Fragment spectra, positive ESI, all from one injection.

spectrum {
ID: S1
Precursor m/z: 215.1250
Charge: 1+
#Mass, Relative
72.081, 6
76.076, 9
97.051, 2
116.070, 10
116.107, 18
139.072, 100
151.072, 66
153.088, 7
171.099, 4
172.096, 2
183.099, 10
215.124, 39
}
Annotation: [M+H]+ of C7H14N6O2; best candidate, uncertain: 2-N,4-N-bis(methoxymethyl)-1,3,5-triazine-2,4,6-triamine, COCNc1nc(N)nc(NCOC)n1. Likely class: Triazines. Estimated probability 0.67. RT = 0.3 min.
Possible structures for C7H14N6O2 [M+H]+ (probability): 0.67 2-N,4-N-bis(methoxymethyl)-1,3,5-triazine-2,4,6-triamine, COCNc1nc(N)nc(NCOC)n1 | 0.10 2-N,2-N-bis(methoxymethyl)-1,3,5-triazine-2,4,6-triamine, COCN(COC)c1nc(N)nc(N)n1 | 0.23 not listed
Assigned peaks: 215.124 = C7H15N6O2+ precursor | 183.099 = C6H11N6O+ loss of CH4O | 76.076 = C3H10NO+ | 72.081 = C4H10N+

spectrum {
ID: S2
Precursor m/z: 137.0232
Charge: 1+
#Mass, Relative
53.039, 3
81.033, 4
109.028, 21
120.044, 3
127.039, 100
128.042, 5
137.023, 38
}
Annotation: Ion formula C7H5O3+; adduct and structure open. Some main peaks are unassigned, so the spectrum may be mixed. RT = 0.4 min

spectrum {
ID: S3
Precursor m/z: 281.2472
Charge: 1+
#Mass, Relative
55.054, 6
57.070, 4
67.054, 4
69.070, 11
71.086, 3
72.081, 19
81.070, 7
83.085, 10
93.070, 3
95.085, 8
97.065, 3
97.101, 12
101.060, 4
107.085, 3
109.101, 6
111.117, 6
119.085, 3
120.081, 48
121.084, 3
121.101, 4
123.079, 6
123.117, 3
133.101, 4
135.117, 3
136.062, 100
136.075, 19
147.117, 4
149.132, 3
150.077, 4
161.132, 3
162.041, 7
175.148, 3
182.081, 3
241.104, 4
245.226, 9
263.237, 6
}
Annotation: Low-mass fragments fit 111.117 C8H15+, 109.101 C8H13+, 97.101 C7H13+, 95.085 C7H11+, 83.085 C6H11+, 81.070 C6H9+, 72.081 C4H10N+, 69.070 C5H9+, 55.054 C4H7+. Formula: undetermined. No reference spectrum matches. RT = 0.5 min

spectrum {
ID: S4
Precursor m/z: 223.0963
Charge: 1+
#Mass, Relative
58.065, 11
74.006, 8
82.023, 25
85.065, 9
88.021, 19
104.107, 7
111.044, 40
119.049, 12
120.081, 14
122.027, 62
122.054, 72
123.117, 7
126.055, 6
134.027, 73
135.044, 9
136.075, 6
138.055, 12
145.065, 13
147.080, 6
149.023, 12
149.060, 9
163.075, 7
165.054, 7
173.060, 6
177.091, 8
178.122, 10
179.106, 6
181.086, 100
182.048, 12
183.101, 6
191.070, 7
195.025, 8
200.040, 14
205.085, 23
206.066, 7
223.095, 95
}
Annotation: Neutral losses: H2O to 205.085, C2H2O to 181.086. Low-mass fragments fit 120.081 C8H10N+, 111.044 C6H7O2+, 104.107 C5H14NO+, 85.065 C5H9O+, 58.065 C3H8N+. Formula: undetermined. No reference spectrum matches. RT = 0.4 min

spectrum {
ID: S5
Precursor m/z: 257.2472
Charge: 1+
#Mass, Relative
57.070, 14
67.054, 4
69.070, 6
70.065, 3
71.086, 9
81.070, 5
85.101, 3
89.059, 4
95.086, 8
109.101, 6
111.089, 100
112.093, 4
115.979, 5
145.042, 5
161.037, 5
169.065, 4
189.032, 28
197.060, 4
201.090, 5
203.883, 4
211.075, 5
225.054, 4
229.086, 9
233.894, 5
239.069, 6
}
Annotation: Best ion formula, uncertain: C16H33O2+. Some main peaks are unassigned, so the spectrum may be mixed. RT = 0.2 min

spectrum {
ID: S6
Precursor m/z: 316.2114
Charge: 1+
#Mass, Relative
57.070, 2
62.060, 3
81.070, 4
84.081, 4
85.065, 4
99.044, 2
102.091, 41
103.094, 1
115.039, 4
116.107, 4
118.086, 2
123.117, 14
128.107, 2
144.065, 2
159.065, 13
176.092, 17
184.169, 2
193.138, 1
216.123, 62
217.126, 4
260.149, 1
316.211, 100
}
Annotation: [M+H]+ of C16H29NO5; best candidate, uncertain: COC(=O)CCC(=O)OCCN1C(C)(C)CC(O)CC1(C)C. Estimated probability 0.63. RT = 0.3 min.
Possible structures for C16H29NO5 [M+H]+ (probability): 0.63 COC(=O)CCC(=O)OCCN1C(C)(C)CC(O)CC1(C)C | 0.06 C=C(CC(=O)OC)OOCCN1C(C)(C)CC(O)CC1(C)C | 0.03 COC(=O)CCC(=O)OCCN1C(C)(C)CCC(O)C1(C)C | 0.28 not listed
Assigned peaks: 316.211 = C16H30NO5+ precursor | 216.123 = C10H18NO4+ | 176.092 = C7H14NO4+ | 159.065 = C7H11O4+ | 123.117 = C9H15+ | 116.107 = C6H14NO+ | 115.039 = C5H7O3+ | 102.091 = C5H12NO+ | 85.065 = C5H9O+ | 84.081 = C5H10N+ | 81.070 = C6H9+ | 62.060 = C2H8NO+

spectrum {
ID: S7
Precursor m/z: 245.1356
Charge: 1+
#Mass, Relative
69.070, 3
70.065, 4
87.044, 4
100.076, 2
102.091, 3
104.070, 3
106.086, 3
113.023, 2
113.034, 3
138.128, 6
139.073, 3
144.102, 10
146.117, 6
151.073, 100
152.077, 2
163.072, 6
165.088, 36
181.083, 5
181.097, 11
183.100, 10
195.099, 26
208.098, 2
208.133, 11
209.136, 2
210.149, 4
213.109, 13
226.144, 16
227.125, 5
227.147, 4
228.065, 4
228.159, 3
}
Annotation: Best ion formula, uncertain: C8H17N6O3+. This scan alone may not settle the call. Estimated probability 0.68. RT = 0.5 min.
Possible structures for C8H16N6O3 [M+H]+ (probability): 0.25 COCNc1nc(NCO)nc(NCOC)n1 | 0.11 COCN(COC)c1nc(N)nc(NCO)n1 | 0.64 not listed
Assigned peaks: 227.125 = C8H15N6O2+ loss of H2O | 213.109 = C7H13N6O2+ loss of CH4O | 195.099 = C7H11N6O+ loss of CH6O2 | 181.083 = C6H9N6O+ loss of C2H8O2 | 165.088 = C6H9N6+ loss of C2H8O3 | 163.072 = C6H7N6+ loss of C2H10O3

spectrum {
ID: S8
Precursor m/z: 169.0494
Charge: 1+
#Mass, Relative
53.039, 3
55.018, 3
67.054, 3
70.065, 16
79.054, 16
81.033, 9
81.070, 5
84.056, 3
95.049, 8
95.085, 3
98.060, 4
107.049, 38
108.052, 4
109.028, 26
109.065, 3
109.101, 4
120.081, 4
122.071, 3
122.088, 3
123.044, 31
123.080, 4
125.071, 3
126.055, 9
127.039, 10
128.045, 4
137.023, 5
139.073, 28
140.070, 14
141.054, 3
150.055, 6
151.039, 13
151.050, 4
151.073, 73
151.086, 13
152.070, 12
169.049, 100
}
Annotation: Neutral losses: H2O to 151.039, C2H2O to 127.039, CH2O2 to 123.044, C2H4O2 to 109.028. Low-mass fragments fit 127.039 C6H7O3+, 123.044 C7H7O2+, 109.028 C6H5O2+, 107.049 C7H7O+, 95.049 C6H7O+, 81.070 C6H9+, 81.033 C5H5O+, 79.054 C6H7+. Formula: undetermined. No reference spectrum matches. RT = 0.4 min

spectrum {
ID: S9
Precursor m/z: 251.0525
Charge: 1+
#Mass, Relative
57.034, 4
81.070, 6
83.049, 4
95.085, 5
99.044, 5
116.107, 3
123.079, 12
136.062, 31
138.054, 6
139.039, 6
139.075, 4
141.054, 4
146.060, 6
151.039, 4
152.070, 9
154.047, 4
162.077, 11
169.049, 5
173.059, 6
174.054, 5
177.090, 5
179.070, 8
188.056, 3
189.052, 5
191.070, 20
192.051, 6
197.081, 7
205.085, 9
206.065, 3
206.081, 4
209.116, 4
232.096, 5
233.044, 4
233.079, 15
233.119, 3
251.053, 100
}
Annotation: Ion formula C10H12NaO6+; adduct and structure open. This scan alone may not settle the call. RT = 0.6 min

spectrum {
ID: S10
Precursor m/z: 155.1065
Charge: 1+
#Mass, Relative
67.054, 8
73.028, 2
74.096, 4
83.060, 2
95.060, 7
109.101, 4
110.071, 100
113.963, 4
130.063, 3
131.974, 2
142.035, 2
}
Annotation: Best ion formula, uncertain: C9H15O2+. This scan alone may not settle the call. Some main peaks are unassigned, so the spectrum may be mixed. RT = 0.2 min

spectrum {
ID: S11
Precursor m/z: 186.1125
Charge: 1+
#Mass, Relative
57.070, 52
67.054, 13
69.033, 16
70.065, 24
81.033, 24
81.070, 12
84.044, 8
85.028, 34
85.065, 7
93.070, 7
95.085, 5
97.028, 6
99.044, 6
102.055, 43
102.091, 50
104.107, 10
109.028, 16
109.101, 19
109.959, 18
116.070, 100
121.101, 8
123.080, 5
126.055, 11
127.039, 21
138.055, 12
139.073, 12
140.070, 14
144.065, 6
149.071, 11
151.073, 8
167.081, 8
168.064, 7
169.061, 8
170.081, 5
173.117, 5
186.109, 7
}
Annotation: Ion formula C9H16NO3+; adduct and structure open. This scan alone may not settle the call. Estimated probability 0.94. RT = 0.4 min.
Assigned peaks: 170.081 = C8H12NO3+ loss of CH4 | 144.065 = C6H10NO3+ loss of C3H6 | 140.070 = C7H10NO2+ loss of C2H6O | 138.055 = C7H8NO2+ loss of C2H8O | 127.039 = C6H7O3+ loss of C3H9N | 126.055 = C6H8NO2+ loss of C3H8O | 123.080 = C8H11O+ loss of CH5NO2 | 116.070 = C5H10NO2+ loss of C4H6O | 109.101 = C8H13+ loss of CH3NO3 | 109.028 = C6H5O2+ loss of C3H11NO | 104.107 = C5H14NO+ loss of C4H2O2 | 102.091 = C5H12NO+ loss of C4H4O2 | 102.055 = C4H8NO2+ loss of C5H8O | 99.044 = C5H7O2+ loss of C4H9NO | 97.028 = C5H5O2+ loss of C4H11NO | 95.085 = C7H11+ loss of C2H5NO3 | 93.070 = C7H9+ loss of C2H7NO3 | 85.065 = C5H9O+ | 85.028 = C4H5O2+ | 84.044 = C4H6NO+ | 81.070 = C6H9+ | 81.033 = C5H5O+ | 70.065 = C4H8N+ | 69.033 = C4H5O+ | 67.054 = C5H7+ | 57.070 = C4H9+

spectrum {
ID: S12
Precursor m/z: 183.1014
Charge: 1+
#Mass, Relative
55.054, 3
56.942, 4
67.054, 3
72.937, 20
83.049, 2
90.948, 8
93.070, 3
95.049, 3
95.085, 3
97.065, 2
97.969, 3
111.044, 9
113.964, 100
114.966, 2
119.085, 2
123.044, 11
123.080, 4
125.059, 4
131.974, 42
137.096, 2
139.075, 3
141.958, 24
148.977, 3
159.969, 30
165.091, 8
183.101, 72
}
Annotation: Reads as inorganic or metal-containing ion. Estimated probability 0.80. RT = 0.2 min

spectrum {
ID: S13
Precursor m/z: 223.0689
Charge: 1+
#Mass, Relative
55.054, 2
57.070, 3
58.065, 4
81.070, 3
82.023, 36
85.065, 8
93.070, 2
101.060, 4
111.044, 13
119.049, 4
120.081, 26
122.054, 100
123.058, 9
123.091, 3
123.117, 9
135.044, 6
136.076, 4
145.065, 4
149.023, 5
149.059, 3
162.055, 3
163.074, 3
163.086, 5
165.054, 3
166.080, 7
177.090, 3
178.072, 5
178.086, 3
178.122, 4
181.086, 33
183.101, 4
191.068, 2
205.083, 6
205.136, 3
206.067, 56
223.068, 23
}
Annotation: Ion formula C8H12N2NaO4+; adduct and structure open. Another ion of the same compound would help confirm this. RT = 0.5 min

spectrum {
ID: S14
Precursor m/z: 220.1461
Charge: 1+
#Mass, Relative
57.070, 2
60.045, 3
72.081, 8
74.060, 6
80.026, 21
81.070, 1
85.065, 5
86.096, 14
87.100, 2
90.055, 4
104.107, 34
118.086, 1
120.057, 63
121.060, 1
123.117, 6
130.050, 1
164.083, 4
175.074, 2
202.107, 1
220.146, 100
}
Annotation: Likely formula C11H22ClNO ([M+H]+, ion C11H23ClNO+). Estimated probability 0.77. RT = 0.3 min.
Possible structures for C11H22ClNO [M+H]+ (probability): 0.13 CC1(C)CC(O)CC(C)(C)N1CCCl (in silico) | 0.87 not listed
Assigned peaks: 220.146 = C11H23ClNO+ precursor | 164.083 = C7H15ClNO+ loss of C4H8 | 123.117 = C9H15+ loss of C2H8ClNO | 120.057 = C5H11ClN+ | 104.107 = C5H14NO+ | 86.096 = C5H12N+ | 85.065 = C5H9O+ | 80.026 = C2H7ClN+ | 74.060 = C3H8NO+ | 72.081 = C4H10N+ | 60.045 = C2H6NO+

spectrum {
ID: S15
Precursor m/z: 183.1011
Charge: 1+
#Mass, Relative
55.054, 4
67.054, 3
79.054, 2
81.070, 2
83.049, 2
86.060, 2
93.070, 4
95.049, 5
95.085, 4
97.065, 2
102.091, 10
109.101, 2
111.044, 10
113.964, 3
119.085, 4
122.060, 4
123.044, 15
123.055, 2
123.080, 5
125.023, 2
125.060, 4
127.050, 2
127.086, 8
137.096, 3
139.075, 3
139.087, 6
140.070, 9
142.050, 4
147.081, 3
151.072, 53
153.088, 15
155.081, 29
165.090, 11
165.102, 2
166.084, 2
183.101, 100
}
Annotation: Likely formula C10H14O3 ([M+H]+, ion C10H15O3+). RT = 0.6 min

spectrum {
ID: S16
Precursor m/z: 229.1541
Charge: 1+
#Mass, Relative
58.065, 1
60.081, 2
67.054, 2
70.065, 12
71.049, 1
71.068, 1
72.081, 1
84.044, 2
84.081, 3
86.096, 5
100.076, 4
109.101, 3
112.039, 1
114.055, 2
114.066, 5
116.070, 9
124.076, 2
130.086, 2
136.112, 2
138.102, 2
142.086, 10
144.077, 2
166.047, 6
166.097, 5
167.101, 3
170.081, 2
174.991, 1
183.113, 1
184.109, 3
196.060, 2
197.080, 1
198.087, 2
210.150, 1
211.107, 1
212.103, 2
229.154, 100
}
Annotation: Likely formula C11H20N2O3 ([M+H]+, ion C11H21N2O3+). This scan alone may not settle the call. Estimated probability 0.76. RT = 0.4 min.
Assigned peaks: 229.154 = C11H21N2O3+ precursor | 183.113 = C9H15N2O2+ loss of C2H6O | 170.081 = C8H12NO3+ loss of C3H9N | 142.086 = C7H12NO2+ loss of C4H9NO | 136.112 = C9H14N+ loss of C2H7NO3 | 130.086 = C6H12NO2+ loss of C5H9NO | 124.076 = C7H10NO+ | 116.070 = C5H10NO2+ | 114.055 = C5H8NO2+ | 112.039 = C5H6NO2+ | 109.101 = C8H13+ | 100.076 = C5H10NO+ | 86.096 = C5H12N+ | 84.081 = C5H10N+ | 84.044 = C4H6NO+ | 72.081 = C4H10N+ | 71.049 = C4H7O+ | 70.065 = C4H8N+ | 67.054 = C5H7+ | 60.081 = C3H10N+ | 58.065 = C3H8N+

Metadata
Mass spectrometer: Q Exactive
This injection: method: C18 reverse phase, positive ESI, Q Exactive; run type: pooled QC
Dataset: Chemical and Genetic Fungal Diversity
MassIVE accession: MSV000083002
